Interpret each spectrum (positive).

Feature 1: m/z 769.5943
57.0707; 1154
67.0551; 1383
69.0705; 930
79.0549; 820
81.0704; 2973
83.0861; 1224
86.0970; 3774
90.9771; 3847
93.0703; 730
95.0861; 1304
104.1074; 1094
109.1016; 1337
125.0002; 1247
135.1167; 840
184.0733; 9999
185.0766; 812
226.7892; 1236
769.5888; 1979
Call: Fragments with one fitting formula: 109.1016 C8H13+, 104.1074 C5H14NO+, 95.0861 C7H11+, 93.0703 C7H9+, 86.0970 C5H12N+, 83.0861 C6H11+, 81.0704 C6H9+, 79.0549 C6H7+, 69.0705 C5H9+. No formula scored well. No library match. Retention time: 1288 s.

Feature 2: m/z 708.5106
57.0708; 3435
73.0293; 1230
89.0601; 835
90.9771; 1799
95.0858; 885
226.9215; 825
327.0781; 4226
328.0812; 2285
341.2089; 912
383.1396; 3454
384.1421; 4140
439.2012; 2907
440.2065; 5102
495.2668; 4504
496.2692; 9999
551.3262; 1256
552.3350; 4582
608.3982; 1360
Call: Fragments with one fitting formula: 95.0858 C7H11+, 89.0601 C4H9O2+. No formula scored well. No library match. Retention time: 1290 s.

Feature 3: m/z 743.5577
57.0707; 1383 C4H9+
69.0708; 956 C5H9+
71.0863; 1037 C5H11+
81.0704; 2221 C6H9+
83.0860; 1144 C6H11+
90.9773; 1344
95.0861; 2445 C7H11+
105.0701; 1002 C8H9+
109.1012; 1415 C8H13+
135.1168; 1075
147.1167; 1551
184.0725; 1236
191.0677; 7812 C9H12NaO3+
235.0939; 959
357.2031; 1493
375.2139; 9999
559.4128; 2163 C36H56NaO3+
743.5576; 2341 C47H76NaO5+ (precursor)
Call: Best ion formula, uncertain: C47H76NaO5+. Estimated probability 0.51. Retention time: 1294 s.

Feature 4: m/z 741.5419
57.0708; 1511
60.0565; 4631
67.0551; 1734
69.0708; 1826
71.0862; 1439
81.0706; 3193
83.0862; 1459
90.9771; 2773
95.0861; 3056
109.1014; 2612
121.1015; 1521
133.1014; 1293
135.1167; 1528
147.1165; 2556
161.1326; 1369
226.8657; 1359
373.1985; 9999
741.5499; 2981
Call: Fragments with one fitting formula: 109.1014 C8H13+, 95.0861 C7H11+, 83.0862 C6H11+, 81.0706 C6H9+, 71.0862 C5H11+. No formula scored well. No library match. Retention time: 1300 s.

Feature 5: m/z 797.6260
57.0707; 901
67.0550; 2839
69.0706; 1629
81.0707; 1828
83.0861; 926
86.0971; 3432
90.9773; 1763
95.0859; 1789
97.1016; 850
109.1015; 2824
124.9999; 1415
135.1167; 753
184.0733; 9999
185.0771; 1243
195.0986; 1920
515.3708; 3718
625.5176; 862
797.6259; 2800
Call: Fragments with one fitting formula: 109.1015 C8H13+, 97.1016 C7H13+, 95.0859 C7H11+, 86.0971 C5H12N+, 83.0861 C6H11+, 81.0707 C6H9+, 69.0706 C5H9+. No formula scored well. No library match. Retention time: 1317 s.

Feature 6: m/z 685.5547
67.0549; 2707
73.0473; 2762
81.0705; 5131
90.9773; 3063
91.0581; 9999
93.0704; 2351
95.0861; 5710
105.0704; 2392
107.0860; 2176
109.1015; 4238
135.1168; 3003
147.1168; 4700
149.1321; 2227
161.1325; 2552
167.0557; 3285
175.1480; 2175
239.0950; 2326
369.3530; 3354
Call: Fragments with one fitting formula: 109.1015 C8H13+, 107.0860 C8H11+, 105.0704 C8H9+, 95.0861 C7H11+, 93.0704 C7H9+, 81.0705 C6H9+, 67.0549 C5H7+. No formula scored well. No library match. Retention time: 1317 s.

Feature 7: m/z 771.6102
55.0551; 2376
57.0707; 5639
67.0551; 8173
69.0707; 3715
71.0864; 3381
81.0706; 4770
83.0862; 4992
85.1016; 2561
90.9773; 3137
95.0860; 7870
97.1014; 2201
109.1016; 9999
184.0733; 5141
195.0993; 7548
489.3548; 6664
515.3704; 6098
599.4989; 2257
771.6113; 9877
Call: Fragments with one fitting formula: 109.1016 C8H13+, 97.1014 C7H13+, 95.0860 C7H11+, 85.1016 C6H13+, 83.0862 C6H11+, 81.0706 C6H9+. No formula scored well. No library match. Retention time: 1320 s.

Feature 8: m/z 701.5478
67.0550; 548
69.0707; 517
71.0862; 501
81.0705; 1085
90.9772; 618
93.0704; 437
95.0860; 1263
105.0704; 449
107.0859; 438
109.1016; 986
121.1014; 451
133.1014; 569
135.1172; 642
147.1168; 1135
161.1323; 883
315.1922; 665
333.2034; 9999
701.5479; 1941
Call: Best ion formula, uncertain: C45H74NaO4+. Retention time: 1320 s.

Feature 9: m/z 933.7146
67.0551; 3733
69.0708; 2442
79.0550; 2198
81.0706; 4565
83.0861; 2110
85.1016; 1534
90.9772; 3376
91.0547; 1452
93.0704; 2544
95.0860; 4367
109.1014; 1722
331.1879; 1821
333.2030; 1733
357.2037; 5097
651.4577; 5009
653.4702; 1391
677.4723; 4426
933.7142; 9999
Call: Fragments with one fitting formula: 109.1014 C8H13+, 95.0860 C7H11+, 93.0704 C7H9+, 91.0547 C7H7+, 85.1016 C6H13+, 83.0861 C6H11+, 81.0706 C6H9+, 79.0550 C6H7+. No formula scored well. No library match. Retention time: 1320 s.

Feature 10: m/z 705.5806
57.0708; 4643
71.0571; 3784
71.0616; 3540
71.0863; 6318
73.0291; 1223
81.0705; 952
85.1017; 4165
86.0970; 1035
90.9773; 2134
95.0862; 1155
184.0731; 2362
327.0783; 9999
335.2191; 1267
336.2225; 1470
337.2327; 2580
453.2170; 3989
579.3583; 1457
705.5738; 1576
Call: Fragments with one fitting formula: 95.0862 C7H11+, 86.0970 C5H12N+, 85.1017 C6H13+, 81.0705 C6H9+, 73.0291 C3H5O2+, 71.0863 C5H11+. No formula scored well. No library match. Retention time: 1322 s.

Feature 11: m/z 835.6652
67.0551; 3078 C5H7+
69.0706; 2084 C5H9+
71.0861; 1313 C5H11+
81.0705; 3044 C6H9+
83.0862; 1661 C6H11+
86.0970; 9999 C5H12N+
87.1003; 1200
90.9772; 4841
93.0706; 1626 C7H9+
95.0860; 3598 C7H11+
107.0862; 1213 C8H11+
109.1015; 1720 C8H13+
124.9997; 1510
146.9818; 7680 C2H5NaO4P+
184.0734; 9433
317.2089; 2280
653.6046; 1328
654.6112; 6689
Call: Best ion formula, uncertain: C47H93N2NaO6P+. The call may need more than this one scan. Estimated probability 0.54. Retention time: 1324 s.

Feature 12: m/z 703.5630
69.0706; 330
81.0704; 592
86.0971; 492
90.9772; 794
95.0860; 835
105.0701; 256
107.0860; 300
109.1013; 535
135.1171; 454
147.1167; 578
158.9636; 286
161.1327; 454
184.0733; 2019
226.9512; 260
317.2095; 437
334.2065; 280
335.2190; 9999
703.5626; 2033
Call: Best ion formula, uncertain: C45H76NaO4+. Retention time: 1327 s.

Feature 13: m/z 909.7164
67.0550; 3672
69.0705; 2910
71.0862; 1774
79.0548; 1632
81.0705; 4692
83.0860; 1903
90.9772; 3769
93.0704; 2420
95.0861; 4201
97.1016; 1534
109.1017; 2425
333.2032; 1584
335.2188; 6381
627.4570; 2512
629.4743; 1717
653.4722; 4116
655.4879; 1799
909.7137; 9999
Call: Fragments with one fitting formula: 109.1017 C8H13+, 97.1016 C7H13+, 95.0861 C7H11+, 93.0704 C7H9+, 83.0860 C6H11+, 81.0705 C6H9+, 79.0548 C6H7+, 71.0862 C5H11+, 69.0705 C5H9+, 67.0550 C5H7+. No formula scored well. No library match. Retention time: 1328 s.

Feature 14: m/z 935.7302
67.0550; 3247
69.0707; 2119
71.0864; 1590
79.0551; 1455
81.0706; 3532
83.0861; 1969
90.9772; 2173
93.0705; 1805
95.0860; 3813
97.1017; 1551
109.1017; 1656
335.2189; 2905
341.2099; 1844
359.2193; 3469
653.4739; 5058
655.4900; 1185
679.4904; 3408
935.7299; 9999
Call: Fragments with one fitting formula: 109.1017 C8H13+, 97.1017 C7H13+, 95.0860 C7H11+, 93.0705 C7H9+, 83.0861 C6H11+, 81.0706 C6H9+, 67.0550 C5H7+. No formula scored well. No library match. Retention time: 1330 s.

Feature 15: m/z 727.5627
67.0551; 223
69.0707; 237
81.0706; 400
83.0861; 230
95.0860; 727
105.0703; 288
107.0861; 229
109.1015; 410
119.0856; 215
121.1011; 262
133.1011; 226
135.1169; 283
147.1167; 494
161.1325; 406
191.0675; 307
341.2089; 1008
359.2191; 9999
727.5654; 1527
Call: Best ion formula, uncertain: C47H76NaO4+. Retention time: 1332 s.

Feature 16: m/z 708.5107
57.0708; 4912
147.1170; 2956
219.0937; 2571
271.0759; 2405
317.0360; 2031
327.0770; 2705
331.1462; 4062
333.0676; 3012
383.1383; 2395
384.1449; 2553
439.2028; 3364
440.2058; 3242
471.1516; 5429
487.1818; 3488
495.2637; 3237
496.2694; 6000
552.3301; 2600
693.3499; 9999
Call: No formula scored well. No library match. Retention time: 1333 s.

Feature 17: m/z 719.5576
57.0707; 1538 C4H9+
71.0864; 1455 C5H11+
81.0705; 1369 C6H9+
83.0110; 2472 C2H4NaO2+
90.9771; 1666
95.0860; 2585 C7H11+
109.1013; 1373 C8H13+
135.1171; 1382
147.1168; 2309
161.1323; 1203 C12H17+
191.1044; 3159 C10H16NaO2+
195.0991; 3435 C9H16NaO3+
263.1253; 9999
327.0788; 2055
333.2029; 1487
351.2139; 3139
563.4419; 1819
631.4686; 3427
Call: Best ion formula, uncertain: C45H76NaO5+. Estimated probability 0.55. Retention time: 1340 s.

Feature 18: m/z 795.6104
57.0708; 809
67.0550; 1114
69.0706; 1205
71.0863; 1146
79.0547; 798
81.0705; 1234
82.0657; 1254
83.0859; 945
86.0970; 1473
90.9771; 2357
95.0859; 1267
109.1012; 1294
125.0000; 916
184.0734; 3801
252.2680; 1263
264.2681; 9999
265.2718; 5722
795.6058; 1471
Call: Fragments with one fitting formula: 109.1012 C8H13+, 95.0859 C7H11+, 86.0970 C5H12N+, 83.0859 C6H11+, 82.0657 C5H8N+, 81.0705 C6H9+, 79.0547 C6H7+, 71.0863 C5H11+, 69.0706 C5H9+, 67.0550 C5H7+. No formula scored well. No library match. Retention time: 1341 s.

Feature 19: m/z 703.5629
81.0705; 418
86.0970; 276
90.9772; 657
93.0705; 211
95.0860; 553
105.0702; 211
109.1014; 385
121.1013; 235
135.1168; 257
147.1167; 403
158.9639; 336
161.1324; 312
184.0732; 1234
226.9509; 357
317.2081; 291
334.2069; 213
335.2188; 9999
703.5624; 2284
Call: Best ion formula, uncertain: C45H76NaO4+. Retention time: 1347 s.

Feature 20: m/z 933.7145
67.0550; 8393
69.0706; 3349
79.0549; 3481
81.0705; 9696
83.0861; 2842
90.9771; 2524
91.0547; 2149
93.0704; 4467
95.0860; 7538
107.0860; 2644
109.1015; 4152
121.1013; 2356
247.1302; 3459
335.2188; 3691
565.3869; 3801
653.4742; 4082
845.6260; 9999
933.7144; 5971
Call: Fragments with one fitting formula: 109.1015 C8H13+, 107.0860 C8H11+, 95.0860 C7H11+, 93.0704 C7H9+, 91.0547 C7H7+, 83.0861 C6H11+, 81.0705 C6H9+, 79.0549 C6H7+, 69.0706 C5H9+. No formula scored well. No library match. Retention time: 1350 s.

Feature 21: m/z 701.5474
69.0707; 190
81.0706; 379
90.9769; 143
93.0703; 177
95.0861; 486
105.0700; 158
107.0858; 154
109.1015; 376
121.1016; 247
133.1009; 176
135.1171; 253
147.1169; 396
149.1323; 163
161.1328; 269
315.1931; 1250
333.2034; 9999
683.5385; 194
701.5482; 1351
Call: Best ion formula, uncertain: C45H74NaO4+. Retention time: 1357 s.

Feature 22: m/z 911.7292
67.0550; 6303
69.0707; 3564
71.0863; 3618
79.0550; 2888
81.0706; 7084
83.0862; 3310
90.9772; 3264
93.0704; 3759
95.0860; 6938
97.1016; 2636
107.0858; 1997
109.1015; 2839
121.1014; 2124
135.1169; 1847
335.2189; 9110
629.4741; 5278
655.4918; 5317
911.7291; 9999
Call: Fragments with one fitting formula: 109.1015 C8H13+, 107.0858 C8H11+, 97.1016 C7H13+, 95.0860 C7H11+, 93.0704 C7H9+, 83.0862 C6H11+, 81.0706 C6H9+, 79.0550 C6H7+, 71.0863 C5H11+, 69.0707 C5H9+. No formula scored well. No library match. Retention time: 1362 s.

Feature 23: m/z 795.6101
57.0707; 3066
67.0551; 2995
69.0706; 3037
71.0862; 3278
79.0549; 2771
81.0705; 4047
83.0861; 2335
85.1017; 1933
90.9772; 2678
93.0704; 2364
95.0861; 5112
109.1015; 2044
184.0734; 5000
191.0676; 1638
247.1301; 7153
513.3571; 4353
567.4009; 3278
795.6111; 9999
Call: Fragments with one fitting formula: 109.1015 C8H13+, 95.0861 C7H11+, 93.0704 C7H9+, 85.1017 C6H13+, 83.0861 C6H11+, 81.0705 C6H9+, 79.0549 C6H7+, 71.0862 C5H11+, 69.0706 C5H9+. No formula scored well. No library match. Retention time: 1363 s.

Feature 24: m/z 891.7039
67.0550; 8232 C5H7+
69.0707; 5634 C5H9+
79.0549; 3481 C6H7+
81.0705; 9999 C6H9+
83.0862; 4223 C6H11+
93.0704; 4929 C7H9+
95.0860; 8705 C7H11+
97.1017; 2364 C7H13+
107.0859; 3166 C8H11+
109.1015; 3723 C8H13+
121.1013; 3586
135.1168; 3142
301.2137; 2629
319.2239; 5351
575.5038; 2041 C35H68NaO4+
611.4641; 7958
637.4772; 1772
639.4954; 8007
Call: Best ion formula, uncertain: C55H96NaO7+. Retention time: 1367 s.

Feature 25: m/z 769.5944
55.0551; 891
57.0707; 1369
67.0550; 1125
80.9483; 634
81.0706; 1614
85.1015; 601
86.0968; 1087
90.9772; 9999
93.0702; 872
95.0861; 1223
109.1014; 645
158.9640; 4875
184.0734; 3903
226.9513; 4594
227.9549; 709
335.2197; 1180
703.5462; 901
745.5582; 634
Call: Fragments with one fitting formula: 109.1014 C8H13+, 95.0861 C7H11+, 93.0702 C7H9+, 86.0968 C5H12N+, 85.1015 C6H13+, 81.0706 C6H9+, 67.0550 C5H7+. No formula scored well. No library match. Retention time: 1369 s.

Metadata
Study organism: Homo sapiens
MS platform: Q Exactive Plus
Dataset: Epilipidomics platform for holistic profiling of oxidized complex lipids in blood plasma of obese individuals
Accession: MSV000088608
